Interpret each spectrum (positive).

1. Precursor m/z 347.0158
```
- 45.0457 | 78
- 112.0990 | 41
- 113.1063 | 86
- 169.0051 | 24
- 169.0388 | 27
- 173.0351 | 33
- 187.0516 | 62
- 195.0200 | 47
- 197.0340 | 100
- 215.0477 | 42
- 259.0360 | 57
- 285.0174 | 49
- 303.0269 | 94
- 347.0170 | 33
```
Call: Candidate ion formulas, none certain: C9H14N2NaO7P2+ (score 0.09, explains 93%). Neutral losses: CO2 to 303.0269. Small ions: 113.1063 C6H13N2+.

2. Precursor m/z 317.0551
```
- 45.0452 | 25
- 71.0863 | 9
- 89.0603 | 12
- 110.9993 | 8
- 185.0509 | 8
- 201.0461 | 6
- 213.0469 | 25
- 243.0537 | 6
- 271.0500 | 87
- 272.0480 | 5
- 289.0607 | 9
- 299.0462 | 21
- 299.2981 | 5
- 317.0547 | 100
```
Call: Neutral losses: H2O to 299.0462, CO to 289.0607, CH2O2 to 271.0500. Small ions: 89.0603 C4H9O2+, 71.0863 C5H11+.

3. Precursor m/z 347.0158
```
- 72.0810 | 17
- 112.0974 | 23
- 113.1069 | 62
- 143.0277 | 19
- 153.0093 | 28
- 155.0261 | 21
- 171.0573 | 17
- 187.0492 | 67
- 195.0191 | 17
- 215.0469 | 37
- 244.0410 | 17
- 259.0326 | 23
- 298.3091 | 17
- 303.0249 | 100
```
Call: Candidate ion formulas, none certain: C9H14N2NaO7P2+ (score 0.11, explains 79%). Neutral losses: CO2 to 303.0249. Small ions: 113.1069 C6H13N2+, 72.0810 C4H10N+.

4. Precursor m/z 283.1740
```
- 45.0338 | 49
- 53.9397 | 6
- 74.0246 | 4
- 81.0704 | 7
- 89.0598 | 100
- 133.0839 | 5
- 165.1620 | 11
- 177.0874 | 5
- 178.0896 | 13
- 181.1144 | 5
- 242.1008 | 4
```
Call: Candidate ion formulas, none certain: C12H27O7+ (score 0.50, explains 43%). Small ions: 89.0598 C4H9O2+, 81.0704 C6H9+, 45.0338 C2H5O+. Possible markers: 89.0598 (polyethylene glycol unit).

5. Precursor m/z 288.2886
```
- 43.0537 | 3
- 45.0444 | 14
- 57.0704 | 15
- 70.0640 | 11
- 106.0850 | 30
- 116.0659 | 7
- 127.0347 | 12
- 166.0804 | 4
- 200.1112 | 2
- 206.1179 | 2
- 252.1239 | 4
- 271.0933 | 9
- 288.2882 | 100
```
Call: Ion formula C17H38NO2+; adduct and structure open.
Annotated peaks: 43.0537 C3H7+; 57.0704 C4H9+; 70.0640 C4H8N+; 106.0850 C4H12NO2+; 288.2882 C17H38NO2+ precursor
Candidates for C17H34O2 [M+NH4]+, with the chance of each: Methyl hexadecanoate, CCCCCCCCCCCCCCCC(=O)OC (30%); FA 17:0, CCCCCCCCCCCCCCCCC(=O)O (8%); not listed (62%)

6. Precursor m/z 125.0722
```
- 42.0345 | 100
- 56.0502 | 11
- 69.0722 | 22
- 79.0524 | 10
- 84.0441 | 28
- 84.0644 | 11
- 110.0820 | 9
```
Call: Likely formula C6H8N2O ([M+H]+, ion C6H9N2O+).
Annotated peaks: 42.0345 C2H4N+ (loss of C4H5NO); 56.0502 C3H6N+ (loss of C3H3NO); 84.0441 C4H6NO+ (loss of C2H3N)

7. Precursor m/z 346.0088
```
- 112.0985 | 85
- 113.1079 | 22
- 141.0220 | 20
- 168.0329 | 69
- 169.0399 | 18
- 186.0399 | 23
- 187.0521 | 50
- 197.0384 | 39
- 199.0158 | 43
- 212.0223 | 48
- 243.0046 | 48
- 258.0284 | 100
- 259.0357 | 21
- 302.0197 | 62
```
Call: Neutral losses: CO2 to 302.0197. Small ions: 113.1079 C6H13N2+.

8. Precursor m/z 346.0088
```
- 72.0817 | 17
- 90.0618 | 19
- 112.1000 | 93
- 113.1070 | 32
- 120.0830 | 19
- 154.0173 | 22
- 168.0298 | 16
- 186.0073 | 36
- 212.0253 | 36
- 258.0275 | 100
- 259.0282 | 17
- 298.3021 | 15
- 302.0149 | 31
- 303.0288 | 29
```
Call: Small ions: 113.1070 C6H13N2+, 72.0817 C4H10N+.

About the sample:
Species: Homo sapiens
Mass spectrometer: 6545 Q-TOF LC/MS
Study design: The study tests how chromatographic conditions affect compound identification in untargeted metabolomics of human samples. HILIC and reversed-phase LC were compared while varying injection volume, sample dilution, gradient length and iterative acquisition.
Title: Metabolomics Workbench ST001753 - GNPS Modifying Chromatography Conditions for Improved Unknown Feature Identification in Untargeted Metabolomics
Keywords: GNPS
